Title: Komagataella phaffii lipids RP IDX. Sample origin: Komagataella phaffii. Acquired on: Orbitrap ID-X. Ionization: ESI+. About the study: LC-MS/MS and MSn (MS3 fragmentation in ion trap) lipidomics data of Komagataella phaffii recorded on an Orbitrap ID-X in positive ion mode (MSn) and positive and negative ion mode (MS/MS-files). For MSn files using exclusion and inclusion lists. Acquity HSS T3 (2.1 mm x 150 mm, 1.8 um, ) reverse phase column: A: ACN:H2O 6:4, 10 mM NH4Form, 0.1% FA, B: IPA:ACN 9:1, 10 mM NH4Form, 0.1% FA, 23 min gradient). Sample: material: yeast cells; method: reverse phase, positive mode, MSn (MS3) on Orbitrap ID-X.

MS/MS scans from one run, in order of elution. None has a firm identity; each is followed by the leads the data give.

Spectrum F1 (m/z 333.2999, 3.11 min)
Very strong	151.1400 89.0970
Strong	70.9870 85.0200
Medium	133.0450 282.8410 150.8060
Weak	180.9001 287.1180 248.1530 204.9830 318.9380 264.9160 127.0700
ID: Composition C19H41O4+; not identified further. A better scan would help confirm this. Some main peaks are unassigned, so the spectrum may be mixed.

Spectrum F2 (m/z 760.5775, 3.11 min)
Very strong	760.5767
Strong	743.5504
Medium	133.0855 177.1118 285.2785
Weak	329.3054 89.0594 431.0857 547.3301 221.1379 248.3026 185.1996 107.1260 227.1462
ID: Ion C38H82NO13+, likely [M+NH4]+ of C38H78O13; structure open.
Assigned peaks: 760.5767: C38H82NO13+ precursor; 743.5504: C38H79O13+ loss of NH3; 547.3301: C24H51O13+; 329.3054: C20H41O3+; 285.2785: C18H37O2+; 221.1379: C10H21O5+; 177.1118: C8H17O4+; 133.0855: C6H13O3+; 89.0594: C4H9O2+
Chance of each structure for C38H78O13 [M+NH4]+: CCCCCCCCCCCCCCOCCOCCOCCOCCOCCOCCOCCOCCOCCOCCOCCOCCO: 0.30; something else: 0.70

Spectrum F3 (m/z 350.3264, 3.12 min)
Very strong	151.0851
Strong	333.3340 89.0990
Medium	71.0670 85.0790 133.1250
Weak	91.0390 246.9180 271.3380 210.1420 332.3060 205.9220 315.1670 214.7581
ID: Composition C19H44NO4+; not identified further. A better scan would help confirm this. Some main peaks are unassigned, so the spectrum may be mixed.

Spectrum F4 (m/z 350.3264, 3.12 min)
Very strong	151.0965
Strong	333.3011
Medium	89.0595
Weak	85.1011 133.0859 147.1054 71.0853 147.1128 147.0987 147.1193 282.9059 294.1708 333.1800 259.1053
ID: Tentatively 2-[2-(2-tridecoxyethoxy)ethoxy]ethanol, CCCCCCCCCCCCCOCCOCCOCCO or a related isomer (C19H40O4, [M+NH4]+). Likely class: Organooxygen compounds. A better scan would help confirm this.
Assigned peaks: 151.0965: C6H15O4+; 85.1011: C6H13+; 71.0853: C5H11+
Chance of each structure for C19H40O4 [M+NH4]+: 2-[2-(2-tridecoxyethoxy)ethoxy]ethanol, CCCCCCCCCCCCCOCCOCCOCCO: 0.53; 2-[2-[2-(11-methyldodecoxy)ethoxy]ethoxy]ethanol, CC(C)CCCCCCCCCCOCCOCCOCCO: 0.06; something else: 0.41

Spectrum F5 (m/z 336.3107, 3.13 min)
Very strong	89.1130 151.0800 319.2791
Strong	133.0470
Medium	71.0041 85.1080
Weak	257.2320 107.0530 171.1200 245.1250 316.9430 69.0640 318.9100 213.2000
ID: Composition C18H42NO4+; not identified further. A better scan would help confirm this. Some main peaks are unassigned, so the spectrum may be mixed.

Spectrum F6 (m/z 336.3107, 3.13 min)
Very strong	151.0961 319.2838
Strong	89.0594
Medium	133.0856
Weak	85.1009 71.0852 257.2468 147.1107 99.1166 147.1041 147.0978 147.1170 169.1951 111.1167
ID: [M+NH4]+ of C18H38O4; probably Triethylene Glycol Monododecyl Ether, CCCCCCCCCCCCOCCOCCOCCO or a near isomer. Likely class: Organooxygen compounds.
Assigned peaks: 319.2838: C18H39O4+ loss of NH3; 151.0961: C6H15O4+; 85.1009: C6H13+; 71.0852: C5H11+
Chance of each structure for C18H38O4 [M+NH4]+: Triethylene Glycol Monododecyl Ether, CCCCCCCCCCCCOCCOCCOCCO: 0.71; 2-[2-[2-(10-methylundecoxy)ethoxy]ethoxy]ethanol, CC(C)CCCCCCCCCOCCOCCOCCO: 0.06; 2-[2-[2-(3-methylundecoxy)ethoxy]ethoxy]ethanol, CCCCCCCCC(C)CCOCCOCCOCCO: 0.05; 2-[2-[2-(9-methylundecoxy)ethoxy]ethoxy]ethanol, CCC(C)CCCCCCCCOCCOCCOCCO: 0.04; 2-[2-[2-(5-methylundecoxy)ethoxy]ethoxy]ethanol, CCCCCCC(C)CCCCOCCOCCOCCO: 0.03; something else: 0.11

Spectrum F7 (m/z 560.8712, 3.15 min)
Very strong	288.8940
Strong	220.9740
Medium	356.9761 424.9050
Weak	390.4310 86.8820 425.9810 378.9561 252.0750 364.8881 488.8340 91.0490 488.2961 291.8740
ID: Reads as inorganic or metal-containing ion.

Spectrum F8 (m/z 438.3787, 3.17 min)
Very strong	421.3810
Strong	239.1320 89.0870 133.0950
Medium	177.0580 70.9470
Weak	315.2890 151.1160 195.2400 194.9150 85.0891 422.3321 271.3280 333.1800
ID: Composition C23H52NO6+; not identified further. A better scan would help confirm this. Some main peaks are unassigned, so the spectrum may be mixed.

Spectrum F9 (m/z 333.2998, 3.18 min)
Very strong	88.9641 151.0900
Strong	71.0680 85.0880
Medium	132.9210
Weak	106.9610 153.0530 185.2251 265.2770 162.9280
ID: Composition C19H41O4+; not identified further. A better scan would help confirm this. Some main peaks are unassigned, so the spectrum may be mixed.

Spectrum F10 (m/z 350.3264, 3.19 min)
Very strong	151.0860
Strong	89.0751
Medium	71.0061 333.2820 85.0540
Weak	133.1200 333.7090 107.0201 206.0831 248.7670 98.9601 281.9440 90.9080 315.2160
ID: Composition C19H44NO4+; not identified further. A better scan would help confirm this. Some main peaks are unassigned, so the spectrum may be mixed.

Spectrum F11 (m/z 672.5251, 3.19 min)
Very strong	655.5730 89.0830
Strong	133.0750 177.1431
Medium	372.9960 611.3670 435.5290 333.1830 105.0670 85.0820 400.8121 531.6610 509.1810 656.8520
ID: Composition C34H74NO11+; not identified further. A better scan would help confirm this. Some main peaks are unassigned, so the spectrum may be mixed.

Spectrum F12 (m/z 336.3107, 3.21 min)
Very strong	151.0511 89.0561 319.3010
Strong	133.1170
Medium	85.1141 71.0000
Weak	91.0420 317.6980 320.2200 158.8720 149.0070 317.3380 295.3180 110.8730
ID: Composition C18H42NO4+; not identified further. A better scan would help confirm this. Some main peaks are unassigned, so the spectrum may be mixed.

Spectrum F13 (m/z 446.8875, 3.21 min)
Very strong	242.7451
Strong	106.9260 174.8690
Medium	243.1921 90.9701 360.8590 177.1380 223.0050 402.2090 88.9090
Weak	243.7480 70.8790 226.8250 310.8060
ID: Reads as inorganic or metal-containing ion.

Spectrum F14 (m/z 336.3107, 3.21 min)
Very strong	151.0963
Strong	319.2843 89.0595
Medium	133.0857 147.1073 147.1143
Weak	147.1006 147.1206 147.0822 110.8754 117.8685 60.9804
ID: Tentatively Triethylene Glycol Monododecyl Ether, CCCCCCCCCCCCOCCOCCOCCO or a related isomer (C18H38O4, [M+NH4]+). Likely class: Organooxygen compounds.
Assigned peaks: 319.2843: C18H39O4+ loss of NH3; 151.0963: C6H15O4+; 147.1006: C7H15O3+
Chance of each structure for C18H38O4 [M+NH4]+: Triethylene Glycol Monododecyl Ether, CCCCCCCCCCCCOCCOCCOCCO: 0.68; 2-[2-[2-(10-methylundecoxy)ethoxy]ethoxy]ethanol, CC(C)CCCCCCCCCOCCOCCOCCO: 0.06; 2-[2-[2-(3-methylundecoxy)ethoxy]ethoxy]ethanol, CCCCCCCCC(C)CCOCCOCCOCCO: 0.05; 2-[2-[2-(9-methylundecoxy)ethoxy]ethoxy]ethanol, CCC(C)CCCCCCCCOCCOCCOCCO: 0.04; 2-[2-[2-(5-methylundecoxy)ethoxy]ethoxy]ethanol, CCCCCCC(C)CCCCOCCOCCOCCO: 0.03; something else: 0.14

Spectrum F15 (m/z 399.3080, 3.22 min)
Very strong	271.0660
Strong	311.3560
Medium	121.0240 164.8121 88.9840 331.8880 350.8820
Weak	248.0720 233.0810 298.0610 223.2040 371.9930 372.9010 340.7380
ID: Composition C21H44NaO5+; not identified further. This ion alone may not settle the call. Some main peaks are unassigned, so the spectrum may be mixed.

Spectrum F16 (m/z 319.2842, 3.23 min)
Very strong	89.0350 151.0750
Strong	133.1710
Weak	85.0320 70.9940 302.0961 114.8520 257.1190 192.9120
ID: Composition C18H39O4+; not identified further. A better scan would help confirm this.

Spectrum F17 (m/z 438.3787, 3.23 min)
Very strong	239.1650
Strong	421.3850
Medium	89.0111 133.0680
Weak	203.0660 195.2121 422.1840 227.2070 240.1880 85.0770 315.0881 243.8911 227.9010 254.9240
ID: Composition C23H52NO6+; not identified further. A better scan would help confirm this.

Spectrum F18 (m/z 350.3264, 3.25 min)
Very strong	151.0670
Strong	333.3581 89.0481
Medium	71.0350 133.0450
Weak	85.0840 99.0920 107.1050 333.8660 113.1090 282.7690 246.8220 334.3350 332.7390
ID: Composition C19H44NO4+; not identified further. A better scan would help confirm this. Some main peaks are unassigned, so the spectrum may be mixed.

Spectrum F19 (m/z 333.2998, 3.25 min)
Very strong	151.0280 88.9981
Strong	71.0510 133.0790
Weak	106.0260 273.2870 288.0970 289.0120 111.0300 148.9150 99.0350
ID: Composition C19H41O4+; not identified further. A better scan would help confirm this. Some main peaks are unassigned, so the spectrum may be mixed.

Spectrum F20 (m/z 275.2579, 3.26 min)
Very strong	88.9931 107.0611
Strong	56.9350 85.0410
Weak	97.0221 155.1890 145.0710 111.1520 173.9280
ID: Composition C16H35O3+; not identified further. A better scan would help confirm this. Some main peaks are unassigned, so the spectrum may be mixed.

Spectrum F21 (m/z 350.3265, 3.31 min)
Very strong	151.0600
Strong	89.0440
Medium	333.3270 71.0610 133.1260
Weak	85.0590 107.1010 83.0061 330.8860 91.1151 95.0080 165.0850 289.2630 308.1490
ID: Composition C19H44NO4+; not identified further. A better scan would help confirm this. Some main peaks are unassigned, so the spectrum may be mixed.

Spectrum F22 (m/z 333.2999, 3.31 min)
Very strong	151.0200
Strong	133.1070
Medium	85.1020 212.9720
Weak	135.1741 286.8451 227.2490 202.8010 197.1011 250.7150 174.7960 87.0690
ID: Composition C19H41O4+; not identified further. A better scan would help confirm this. Some main peaks are unassigned, so the spectrum may be mixed.

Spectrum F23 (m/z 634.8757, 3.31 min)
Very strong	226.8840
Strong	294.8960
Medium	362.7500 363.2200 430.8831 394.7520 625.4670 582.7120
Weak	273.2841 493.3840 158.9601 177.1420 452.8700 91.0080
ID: Reads as inorganic or metal-containing ion.

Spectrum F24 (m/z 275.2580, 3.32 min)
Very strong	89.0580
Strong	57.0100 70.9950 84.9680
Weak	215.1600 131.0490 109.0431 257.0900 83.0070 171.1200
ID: Composition C16H35O3+; not identified further. A better scan would help confirm this. Some main peaks are unassigned, so the spectrum may be mixed.

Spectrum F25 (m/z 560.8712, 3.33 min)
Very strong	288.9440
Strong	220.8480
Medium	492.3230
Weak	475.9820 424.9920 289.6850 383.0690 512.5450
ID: Reads as inorganic or metal-containing ion.

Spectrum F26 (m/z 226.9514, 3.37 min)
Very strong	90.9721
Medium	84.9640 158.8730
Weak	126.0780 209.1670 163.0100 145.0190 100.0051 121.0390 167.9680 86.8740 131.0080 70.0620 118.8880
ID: Reads as inorganic or metal-containing ion.

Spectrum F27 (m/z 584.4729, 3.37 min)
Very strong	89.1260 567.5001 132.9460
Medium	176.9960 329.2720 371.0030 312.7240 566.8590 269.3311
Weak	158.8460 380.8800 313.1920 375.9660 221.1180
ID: Composition C30H66NO9+; not identified further. A better scan would help confirm this. Some main peaks are unassigned, so the spectrum may be mixed.

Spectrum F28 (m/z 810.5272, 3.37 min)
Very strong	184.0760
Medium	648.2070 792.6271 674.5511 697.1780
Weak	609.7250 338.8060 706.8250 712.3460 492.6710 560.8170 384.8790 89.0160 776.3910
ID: Ion formula probably C44H77NO10P+.
Assigned peaks: 184.0760: C12H10NO+

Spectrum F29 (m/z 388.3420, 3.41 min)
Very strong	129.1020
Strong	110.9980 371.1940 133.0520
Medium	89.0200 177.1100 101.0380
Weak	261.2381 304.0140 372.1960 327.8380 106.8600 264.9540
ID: Small ions: 129.1020 C6H13N2O+, 101.0380 C8H5+.
